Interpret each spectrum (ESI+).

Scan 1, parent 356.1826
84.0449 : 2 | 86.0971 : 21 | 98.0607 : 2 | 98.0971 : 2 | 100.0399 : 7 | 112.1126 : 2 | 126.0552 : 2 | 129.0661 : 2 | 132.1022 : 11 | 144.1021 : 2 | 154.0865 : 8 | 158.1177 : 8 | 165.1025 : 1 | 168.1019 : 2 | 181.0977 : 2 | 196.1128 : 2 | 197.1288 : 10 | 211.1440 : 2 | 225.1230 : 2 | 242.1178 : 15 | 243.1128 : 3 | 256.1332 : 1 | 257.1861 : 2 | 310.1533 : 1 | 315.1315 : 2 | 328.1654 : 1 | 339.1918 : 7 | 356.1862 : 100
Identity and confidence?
Fragments with one fitting formula: 165.1025 C9H13N2O+, 158.1177 C8H16NO2+, 154.0865 C8H12NO2+, 144.1021 C7H14NO2+, 132.1022 C6H14NO2+, 129.0661 C5H9N2O2+, 126.0552 C6H8NO2+, 112.1126 C7H14N+, 100.0399 C4H6NO2+, 98.0971 C6H12N+, 98.0607 C5H8NO+, 86.0971 C5H12N+, 84.0449 C4H6NO+. Possible markers: 86.0971 (leucine or isoleucine immonium). Candidate ion formulas, none certain: C16H26N3O6+ (91% of fragment height). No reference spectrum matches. Retention time: 4.5 min.

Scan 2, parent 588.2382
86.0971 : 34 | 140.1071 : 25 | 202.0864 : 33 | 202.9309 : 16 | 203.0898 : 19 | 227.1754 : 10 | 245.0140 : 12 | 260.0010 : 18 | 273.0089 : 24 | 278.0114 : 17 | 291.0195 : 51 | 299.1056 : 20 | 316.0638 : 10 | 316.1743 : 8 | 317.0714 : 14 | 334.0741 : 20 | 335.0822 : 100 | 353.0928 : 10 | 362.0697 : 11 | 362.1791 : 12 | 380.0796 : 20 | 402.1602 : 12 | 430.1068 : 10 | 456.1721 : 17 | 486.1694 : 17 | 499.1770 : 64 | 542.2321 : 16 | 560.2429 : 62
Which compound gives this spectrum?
Losses from the precursor: CO to 560.2429, CH2O2 to 542.2321. Fragments with one fitting formula: 140.1071 C8H14NO+, 86.0971 C5H12N+. Possible markers: 86.0971 (leucine or isoleucine immonium). Candidate ion formulas, none certain: C29H38N3O8S+ (96% of fragment height). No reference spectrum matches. Retention time: 4.4 min.

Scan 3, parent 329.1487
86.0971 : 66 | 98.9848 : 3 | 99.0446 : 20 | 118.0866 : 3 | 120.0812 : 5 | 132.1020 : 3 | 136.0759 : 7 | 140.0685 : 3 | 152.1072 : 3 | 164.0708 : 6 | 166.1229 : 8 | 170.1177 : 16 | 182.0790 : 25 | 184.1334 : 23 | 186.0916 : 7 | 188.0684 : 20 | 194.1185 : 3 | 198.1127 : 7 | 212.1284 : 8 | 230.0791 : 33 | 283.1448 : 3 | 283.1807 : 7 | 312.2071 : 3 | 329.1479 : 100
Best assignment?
Fragments with one fitting formula: 170.1177 C9H16NO2+, 166.1229 C10H16NO+, 136.0759 C8H10NO+, 120.0812 C8H10N+, 118.0866 C5H12NO2+, 99.0446 C5H7O2+, 86.0971 C5H12N+. Possible markers: 86.0971 (leucine or isoleucine immonium). No confident formula. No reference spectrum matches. Retention time: 4.2 min.

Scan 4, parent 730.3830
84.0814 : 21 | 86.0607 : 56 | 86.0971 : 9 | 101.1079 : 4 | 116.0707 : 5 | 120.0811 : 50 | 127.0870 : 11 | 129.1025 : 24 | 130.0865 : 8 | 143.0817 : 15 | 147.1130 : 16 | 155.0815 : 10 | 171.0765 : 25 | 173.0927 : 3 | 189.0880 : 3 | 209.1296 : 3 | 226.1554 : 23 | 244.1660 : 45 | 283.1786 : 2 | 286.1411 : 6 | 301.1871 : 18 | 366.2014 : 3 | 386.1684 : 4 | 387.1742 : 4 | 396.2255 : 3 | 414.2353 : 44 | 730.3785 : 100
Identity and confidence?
Fragments with one fitting formula: 171.0765 C7H11N2O3+, 155.0815 C7H11N2O2+, 147.1130 C6H15N2O2+, 143.0817 C6H11N2O2+, 130.0865 C6H12NO2+, 129.1025 C6H13N2O+, 127.0870 C6H11N2O+, 120.0811 C8H10N+, 116.0707 C5H10NO2+, 101.1079 C5H13N2+, 86.0971 C5H12N+, 86.0607 C4H8NO+, 84.0814 C5H10N+. Possible markers: 120.0811 (phenylalanine immonium), 86.0971 (leucine or isoleucine immonium), 84.0814 (lysine or pipecolate immonium). No confident formula. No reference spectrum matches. Retention time: 4.0 min.

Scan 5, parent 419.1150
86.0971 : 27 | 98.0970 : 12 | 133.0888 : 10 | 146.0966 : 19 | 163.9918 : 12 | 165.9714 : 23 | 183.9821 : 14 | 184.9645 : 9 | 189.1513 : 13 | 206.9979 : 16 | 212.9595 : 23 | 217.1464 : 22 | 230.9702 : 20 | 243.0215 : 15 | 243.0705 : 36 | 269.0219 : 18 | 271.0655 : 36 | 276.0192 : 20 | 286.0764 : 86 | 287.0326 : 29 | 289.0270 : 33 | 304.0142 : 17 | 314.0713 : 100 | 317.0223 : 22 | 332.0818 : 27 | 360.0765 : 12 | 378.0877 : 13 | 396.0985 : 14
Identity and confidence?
Fragments with one fitting formula: 146.0966 C10H12N+, 98.0970 C6H12N+, 86.0971 C5H12N+. Possible markers: 86.0971 (leucine or isoleucine immonium). No confident formula. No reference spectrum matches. Retention time: 4.5 min.

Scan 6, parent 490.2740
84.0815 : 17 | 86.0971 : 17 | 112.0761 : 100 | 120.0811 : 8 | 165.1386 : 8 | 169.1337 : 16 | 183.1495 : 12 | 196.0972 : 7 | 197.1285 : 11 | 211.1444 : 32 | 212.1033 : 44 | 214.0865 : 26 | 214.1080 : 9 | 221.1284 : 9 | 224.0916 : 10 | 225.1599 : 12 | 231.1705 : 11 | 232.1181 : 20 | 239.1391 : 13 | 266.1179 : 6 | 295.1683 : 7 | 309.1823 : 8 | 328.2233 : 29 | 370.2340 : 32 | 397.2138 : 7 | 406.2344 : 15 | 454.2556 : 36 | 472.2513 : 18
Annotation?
Tentative composition C22H40N3O9+. Confidence 0.78. Retention time: 4.0 min.
Peak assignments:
- 454.2556 C22H36N3O7+ (loss of 2 H2O)
- 406.2344 C21H32N3O5+ (loss of CH8O4)
- 370.2340 C18H32N3O5+ (loss of C4H8O4)
- 328.2233 C16H30N3O4+ (loss of C6H10O5)
- 309.1823 C16H25N2O4+ (loss of C6H15NO5)
- 266.1179 C17H16NO2+
- 239.1391 C12H19N2O3+
- 232.1181 C10H18NO5+
- 231.1705 C11H23N2O3+
- 225.1599 C12H21N2O2+
- 224.0916 C11H14NO4+
- 221.1284 C12H17N2O2+
- 214.0865 C13H12NO2+
- 212.1033 C9H14N3O3+
- 211.1444 C11H19N2O2+
- 197.1285 C10H17N2O2+
- 196.0972 C10H14NO3+
- 183.1495 C10H19N2O+
- 169.1337 C9H17N2O+
- 165.1386 C10H17N2+
- 120.0811 C8H10N+
- 112.0761 C6H10NO+
- 86.0971 C5H12N+
- 84.0815 C5H10N+

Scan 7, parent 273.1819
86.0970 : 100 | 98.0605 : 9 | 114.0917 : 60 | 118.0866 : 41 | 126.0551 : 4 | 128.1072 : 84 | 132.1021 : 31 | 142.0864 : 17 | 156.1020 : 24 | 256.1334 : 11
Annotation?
Ion C13H25N2O4+, likely [M+H]+ of C13H24N2O4; structure open. A better scan would help confirm this. Confidence 0.77. Retention time: 3.9 min.
Peak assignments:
- 156.1020 C8H14NO2+ (loss of C5H11NO2)
- 142.0864 C7H12NO2+ (loss of C6H13NO2)
- 132.1021 C6H14NO2+ (loss of C7H11NO2)
- 128.1072 C7H14NO+ (loss of C6H11NO3)
- 126.0551 C6H8NO2+ (loss of C7H17NO2)
- 118.0866 C5H12NO2+ (loss of C8H13NO2)
- 114.0917 C6H12NO+ (loss of C7H13NO3)
- 98.0605 C5H8NO+ (loss of C8H17NO3)
- 86.0970 C5H12N+ (loss of C8H13NO4)
Ranked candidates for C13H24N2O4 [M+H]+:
- CC(=O)NC(CC(C)C)C(=O)NC(C(=O)O)C(C)C 0.04
- CCC(C)C(NC(C)=O)C(=O)NC(C(=O)O)C(C)C (in silico) 0.04
- CC(=O)NC(C(=O)NC(CC(C)C)C(=O)O)C(C)C 0.03
- none of these 0.89

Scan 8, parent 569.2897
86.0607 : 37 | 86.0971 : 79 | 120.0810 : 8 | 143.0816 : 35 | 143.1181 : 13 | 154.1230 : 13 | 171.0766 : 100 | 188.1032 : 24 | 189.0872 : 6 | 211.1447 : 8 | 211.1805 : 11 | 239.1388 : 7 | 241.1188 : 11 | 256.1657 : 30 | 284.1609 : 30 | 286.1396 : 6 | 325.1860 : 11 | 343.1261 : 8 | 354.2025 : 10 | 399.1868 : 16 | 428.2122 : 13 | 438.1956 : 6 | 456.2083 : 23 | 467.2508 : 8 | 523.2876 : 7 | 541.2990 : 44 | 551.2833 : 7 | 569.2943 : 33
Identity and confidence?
Fragments with one fitting formula: 171.0766 C7H11N2O3+, 154.1230 C9H16NO+, 143.1181 C7H15N2O+, 143.0816 C6H11N2O2+, 120.0810 C8H10N+, 86.0971 C5H12N+, 86.0607 C4H8NO+. Possible markers: 86.0971 (leucine or isoleucine immonium). No confident formula. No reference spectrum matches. Retention time: 4.2 min.

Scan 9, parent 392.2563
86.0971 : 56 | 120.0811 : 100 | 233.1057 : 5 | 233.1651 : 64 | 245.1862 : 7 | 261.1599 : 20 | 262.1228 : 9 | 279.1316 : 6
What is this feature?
Tentatively Phe-Leu-Ile, CCC(C)C(NC(=O)C(CC(C)C)NC(=O)C(N)Cc1ccccc1)C(=O)O or a related isomer (C21H33N3O4, [M+H]+). Likely class: Polypeptides. Confidence 0.52. Retention time: 4.2 min.
Peak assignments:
- 261.1599 C15H21N2O2+ (loss of C6H13NO2)
- 245.1862 C12H25N2O3+ (loss of C9H9NO)
- 233.1651 C14H21N2O+ (loss of C7H13NO3)
- 120.0811 C8H10N+
- 86.0971 C5H12N+

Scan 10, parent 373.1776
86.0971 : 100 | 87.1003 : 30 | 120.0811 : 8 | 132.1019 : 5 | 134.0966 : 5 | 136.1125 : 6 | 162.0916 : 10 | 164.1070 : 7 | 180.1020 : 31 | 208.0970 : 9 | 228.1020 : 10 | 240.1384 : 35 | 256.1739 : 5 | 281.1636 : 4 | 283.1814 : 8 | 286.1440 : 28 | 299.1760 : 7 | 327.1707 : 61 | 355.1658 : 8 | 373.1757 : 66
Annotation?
Ion C20H25N2O5+, likely [M+H]+ of C20H24N2O5; structure open. Likely class: Carboxylic acids and derivatives. Confidence 0.78. Retention time: 4.5 min.
Peak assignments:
- 373.1757 C20H25N2O5+ (precursor)
- 355.1658 C20H23N2O4+ (loss of H2O)
- 327.1707 C19H23N2O3+ (loss of CH2O2)
- 299.1760 C18H23N2O2+ (loss of C2H2O3)
- 286.1440 C17H20NO3+ (loss of C3H5NO2)
- 283.1814 C18H23N2O+ (loss of C2H2O4)
- 240.1384 C16H18NO+ (loss of C4H7NO4)
- 228.1020 C14H14NO2+ (loss of C6H11NO3)
- 208.0970 C11H14NO3+ (loss of C9H11NO2)
- 180.1020 C10H14NO2+ (loss of C10H11NO3)
- 164.1070 C10H14NO+
- 162.0916 C10H12NO+
- 136.1125 C9H14N+
- 134.0966 C9H12N+
- 132.1019 C6H14NO2+
- 120.0811 C8H10N+
- 86.0971 C5H12N+

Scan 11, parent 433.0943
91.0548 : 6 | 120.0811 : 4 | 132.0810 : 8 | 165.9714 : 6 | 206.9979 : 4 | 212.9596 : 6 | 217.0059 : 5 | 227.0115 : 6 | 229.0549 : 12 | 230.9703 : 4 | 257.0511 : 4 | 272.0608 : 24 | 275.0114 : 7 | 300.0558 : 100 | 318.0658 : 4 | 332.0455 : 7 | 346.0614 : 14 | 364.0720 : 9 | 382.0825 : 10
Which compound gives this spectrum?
Fragments with one fitting formula: 132.0810 C9H10N+, 91.0548 C7H7+. No confident formula. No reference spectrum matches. Retention time: 4.2 min.

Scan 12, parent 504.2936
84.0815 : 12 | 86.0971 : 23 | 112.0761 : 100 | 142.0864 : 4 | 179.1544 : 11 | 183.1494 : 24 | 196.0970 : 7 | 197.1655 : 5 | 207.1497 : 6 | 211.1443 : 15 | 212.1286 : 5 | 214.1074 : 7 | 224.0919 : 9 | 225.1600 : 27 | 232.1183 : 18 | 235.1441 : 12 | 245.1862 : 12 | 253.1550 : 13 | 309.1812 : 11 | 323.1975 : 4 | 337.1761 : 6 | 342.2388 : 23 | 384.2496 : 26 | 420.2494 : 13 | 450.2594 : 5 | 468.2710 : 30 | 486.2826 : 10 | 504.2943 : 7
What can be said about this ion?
Losses from the precursor: 2 H2O to 468.2710. Fragments with one fitting formula: 112.0761 C6H10NO+, 86.0971 C5H12N+, 84.0815 C5H10N+. Possible markers: 86.0971 (leucine or isoleucine immonium). Candidate ion formulas, none certain: C23H42N3O9+ (100% of fragment height). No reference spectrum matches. Retention time: 4.4 min.

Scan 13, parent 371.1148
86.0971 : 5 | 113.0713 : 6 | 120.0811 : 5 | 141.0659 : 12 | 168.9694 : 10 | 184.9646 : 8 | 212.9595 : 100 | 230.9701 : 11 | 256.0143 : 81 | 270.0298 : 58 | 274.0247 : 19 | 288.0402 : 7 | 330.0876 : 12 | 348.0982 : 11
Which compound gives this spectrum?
Likely iron adduct ion: FeC16H27O6+. Confidence 0.80. Retention time: 3.9 min.

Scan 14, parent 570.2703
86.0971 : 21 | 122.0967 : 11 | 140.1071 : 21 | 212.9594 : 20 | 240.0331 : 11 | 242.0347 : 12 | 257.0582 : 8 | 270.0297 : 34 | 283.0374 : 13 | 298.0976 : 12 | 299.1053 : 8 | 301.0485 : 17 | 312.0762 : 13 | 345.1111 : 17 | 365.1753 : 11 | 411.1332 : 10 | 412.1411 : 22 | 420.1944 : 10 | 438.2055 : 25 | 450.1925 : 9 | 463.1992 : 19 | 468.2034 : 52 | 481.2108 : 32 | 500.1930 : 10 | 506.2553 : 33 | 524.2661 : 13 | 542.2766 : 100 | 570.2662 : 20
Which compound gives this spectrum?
Losses from the precursor: CO to 542.2766, CH2O2 to 524.2661, CH2O2 + H2O to 506.2553. Fragments with one fitting formula: 140.1071 C8H14NO+, 122.0967 C8H12N+, 86.0971 C5H12N+. Possible markers: 86.0971 (leucine or isoleucine immonium). No confident formula. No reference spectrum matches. Retention time: 4.4 min.

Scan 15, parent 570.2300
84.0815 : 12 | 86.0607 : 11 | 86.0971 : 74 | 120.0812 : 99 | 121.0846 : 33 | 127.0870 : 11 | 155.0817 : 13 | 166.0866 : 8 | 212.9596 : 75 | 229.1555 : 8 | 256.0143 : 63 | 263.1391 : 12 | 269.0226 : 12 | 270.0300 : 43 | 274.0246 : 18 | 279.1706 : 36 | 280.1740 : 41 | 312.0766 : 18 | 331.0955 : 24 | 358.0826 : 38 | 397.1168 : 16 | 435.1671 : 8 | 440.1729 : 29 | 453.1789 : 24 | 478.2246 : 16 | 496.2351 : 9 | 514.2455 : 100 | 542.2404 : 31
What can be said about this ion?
Fragments with one fitting formula: 155.0817 C7H11N2O2+, 127.0870 C6H11N2O+, 120.0812 C8H10N+, 86.0971 C5H12N+, 86.0607 C4H8NO+, 84.0815 C5H10N+. Possible markers: 120.0812 (phenylalanine immonium), 86.0971 (leucine or isoleucine immonium). No confident formula. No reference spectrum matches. Retention time: 3.9 min.

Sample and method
Acquired on: Q Exactive
Preparation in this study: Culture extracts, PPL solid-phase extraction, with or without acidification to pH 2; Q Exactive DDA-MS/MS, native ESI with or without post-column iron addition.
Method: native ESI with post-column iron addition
Extract: PPL SPE, not acidified
Medium: iron-supplemented medium
Run type: medium control
Dataset: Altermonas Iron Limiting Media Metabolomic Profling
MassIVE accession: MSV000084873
